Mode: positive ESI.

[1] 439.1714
• Mz: 85.028 | rel_int: 8 | annotation: C4H5O2+
• Mz: 125.019 | rel_int: 6
• Mz: 136.077 | rel_int: 8
• Mz: 147.047 | rel_int: 10
• Mz: 148.076 | rel_int: 41 | annotation: C9H10NO+
• Mz: 159.043 | rel_int: 7
• Mz: 160.076 | rel_int: 100 | annotation: C10H10NO+
• Mz: 161.078 | rel_int: 13
• Mz: 165.034 | rel_int: 6
• Mz: 172.074 | rel_int: 6
• Mz: 175.061 | rel_int: 7
• Mz: 191.110 | rel_int: 7
• Mz: 195.067 | rel_int: 9
• Mz: 250.088 | rel_int: 6
• Mz: 395.182 | rel_int: 7 | annotation: C19H27N2O7+ (CO2 lost)
• Mz: 408.127 | rel_int: 9
• Mz: 437.139 | rel_int: 7
• Mz: 439.172 | rel_int: 73 | annotation: C20H27N2O9+ (precursor)
Likely formula C20H26N2O9 ([M+H]+, ion C20H27N2O9+). A better scan would help confirm this. tR 1.3 min.
Candidates for C20H26N2O9 [M+H]+, with the chance of each: CNCCc1c[nH]c2ccc(OC3OC(COC(=O)CC(=O)O)C(O)C(O)C3O)cc12 (in silico): 16%; none of these: 84%

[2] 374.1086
• Mz: 97.028 | rel_int: 6 | annotation: C5H5O2+
• Mz: 119.048 | rel_int: 4 | annotation: C8H7O+
• Mz: 127.040 | rel_int: 7 | annotation: C6H7O3+
• Mz: 147.045 | rel_int: 100 | annotation: C9H7O2+
• Mz: 148.045 | rel_int: 12
• Mz: 163.036 | rel_int: 7
• Mz: 213.075 | rel_int: 8
• Mz: 258.078 | rel_int: 4
• Mz: 258.156 | rel_int: 4
• Mz: 289.055 | rel_int: 20 | annotation: C11H13O9+ (C4H7NO lost)
• Mz: 327.153 | rel_int: 12
• Mz: 354.088 | rel_int: 4
Ion formula probably C15H20NO10+. tR 1.3 min.

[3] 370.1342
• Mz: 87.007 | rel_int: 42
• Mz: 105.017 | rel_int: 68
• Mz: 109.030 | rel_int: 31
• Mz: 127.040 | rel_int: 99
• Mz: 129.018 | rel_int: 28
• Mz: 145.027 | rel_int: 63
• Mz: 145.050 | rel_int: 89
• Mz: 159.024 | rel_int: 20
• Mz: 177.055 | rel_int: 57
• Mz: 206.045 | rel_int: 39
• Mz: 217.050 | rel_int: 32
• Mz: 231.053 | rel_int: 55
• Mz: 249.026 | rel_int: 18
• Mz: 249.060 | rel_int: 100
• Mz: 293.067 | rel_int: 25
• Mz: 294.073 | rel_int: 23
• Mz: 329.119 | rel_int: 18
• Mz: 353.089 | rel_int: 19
Ion formula probably C13H24NO11+. A better scan would help confirm this. tR 1.3 min.

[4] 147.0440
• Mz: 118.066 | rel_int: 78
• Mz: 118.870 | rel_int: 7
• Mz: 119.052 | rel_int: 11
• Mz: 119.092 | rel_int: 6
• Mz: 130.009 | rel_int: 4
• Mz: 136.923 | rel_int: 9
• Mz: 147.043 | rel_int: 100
Ion formula C9H7O2+; adduct and structure open. A better scan would help confirm this. tR 1.3 min.

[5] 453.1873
• Mz: 136.023 | rel_int: 2
• Mz: 147.044 | rel_int: 6 | annotation: C9H7O2+
• Mz: 160.076 | rel_int: 22 | annotation: C10H10NO+
• Mz: 161.083 | rel_int: 5 | annotation: C10H11NO+•
• Mz: 168.089 | rel_int: 2
• Mz: 202.088 | rel_int: 4
• Mz: 205.134 | rel_int: 5 | annotation: C12H17N2O+
• Mz: 211.118 | rel_int: 3 | annotation: C8H19O6+
• Mz: 220.962 | rel_int: 2
• Mz: 221.116 | rel_int: 2
• Mz: 229.083 | rel_int: 3 | annotation: C9H13N2O5+
• Mz: 248.090 | rel_int: 3
• Mz: 289.098 | rel_int: 2 | annotation: C18H13N2O2+
• Mz: 320.041 | rel_int: 2
• Mz: 405.044 | rel_int: 2
• Mz: 409.191 | rel_int: 3
• Mz: 422.098 | rel_int: 2
• Mz: 453.189 | rel_int: 100 | annotation: C21H29N2O9+ (precursor)
Likely formula C21H28N2O9 ([M+H]+, ion C21H29N2O9+). A better scan would help confirm this. tR 1.3 min.
Candidates for C21H28N2O9 [M+H]+, with the chance of each: CN(C)CCc1c[nH]c2ccc(OC3OC(COC(=O)CC(=O)O)C(O)C(O)C3O)cc12 (in silico): 10%; CN(C)CCc1c[nH]c2cccc(OC3OC(COC(=O)CC(=O)O)C(O)C(O)C3O)c12 (in silico): 5%; none of these: 85%

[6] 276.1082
• Mz: 85.068 | rel_int: 7
• Mz: 102.092 | rel_int: 22 | annotation: C5H12NO+
• Mz: 112.076 | rel_int: 12 | annotation: C6H10NO+
• Mz: 120.084 | rel_int: 6
• Mz: 144.103 | rel_int: 100 | annotation: C7H14NO2+
• Mz: 145.103 | rel_int: 6
• Mz: 148.095 | rel_int: 6
• Mz: 155.041 | rel_int: 4
• Mz: 177.052 | rel_int: 10
• Mz: 186.106 | rel_int: 5
• Mz: 190.078 | rel_int: 7
• Mz: 190.107 | rel_int: 37 | annotation: C8H16NO4+ (C3H2O3 lost)
• Mz: 191.110 | rel_int: 6
• Mz: 198.076 | rel_int: 7 | annotation: C9H12NO4+ (C2H6O3 lost)
• Mz: 212.944 | rel_int: 4
• Mz: 229.079 | rel_int: 7
• Mz: 264.980 | rel_int: 4
• Mz: 276.109 | rel_int: 55 | annotation: C11H18NO7+ (precursor)
Ion formula C11H18NO7+; adduct and structure open. A better scan would help confirm this. tR 1.3 min.

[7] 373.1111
• Mz: 96.088 | rel_int: 7
• Mz: 119.050 | rel_int: 11 | annotation: C8H7O+
• Mz: 125.057 | rel_int: 12 | annotation: C5H10NaO2+
• Mz: 130.959 | rel_int: 5 | annotation: CNaO6+
• Mz: 147.044 | rel_int: 65 | annotation: C9H7O2+
• Mz: 163.041 | rel_int: 10
• Mz: 181.092 | rel_int: 6
• Mz: 197.053 | rel_int: 6
• Mz: 216.034 | rel_int: 8
• Mz: 233.065 | rel_int: 6 | annotation: C9H13O7+
• Mz: 287.049 | rel_int: 6
• Mz: 287.102 | rel_int: 6
• Mz: 289.048 | rel_int: 6
• Mz: 312.106 | rel_int: 6
• Mz: 327.159 | rel_int: 17
• Mz: 329.122 | rel_int: 23 | annotation: C13H22NaO8+ (CO2 lost)
• Mz: 346.150 | rel_int: 5
• Mz: 373.111 | rel_int: 100 | annotation: C14H22NaO10+ (precursor)
Ion formula probably C14H22NaO10+. A better scan would help confirm this. tR 1.3 min.

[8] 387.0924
• Mz: 145.029 | rel_int: 19 | annotation: C9H5O2+
• Mz: 177.055 | rel_int: 100 | annotation: C10H9O3+ feruloyl acylium
• Mz: 178.063 | rel_int: 5
Likely O-Feruloylgalactaric acid, COc1cc(C=CC(=O)OC(C(=O)O)C(O)C(O)C(O)C(=O)O)ccc1O (C16H18O11, [M+H]+). Likely class: Organooxygen compounds. Another ion of the same compound would help confirm this. tR 1.4 min.

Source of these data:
Sample origin: Citrus sinensis
Mass spectrometer: maXis 4G
Preparation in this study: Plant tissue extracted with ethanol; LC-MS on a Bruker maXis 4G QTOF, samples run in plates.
Run details: strain: Valencia; hlb disease rating: 4; material: Leaf; health: Sick; genotype: rootstock: Swingle
Study: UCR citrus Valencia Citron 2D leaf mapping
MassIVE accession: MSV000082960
